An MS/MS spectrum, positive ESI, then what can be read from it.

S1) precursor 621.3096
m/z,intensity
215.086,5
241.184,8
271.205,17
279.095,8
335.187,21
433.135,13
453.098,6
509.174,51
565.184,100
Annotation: Ion formula C33H51O7P2+; adduct and structure open. A better scan would help confirm this. Some main peaks are unassigned, so the spectrum may be mixed. Retention time: 720 s.

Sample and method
Source: Homo sapiens
Mass spectrometer: LTQ Velos ETD
Material: blood plasma
Clinical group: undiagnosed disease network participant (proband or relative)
Method: LC-MS/MS lipidomics, positive mode
Dataset: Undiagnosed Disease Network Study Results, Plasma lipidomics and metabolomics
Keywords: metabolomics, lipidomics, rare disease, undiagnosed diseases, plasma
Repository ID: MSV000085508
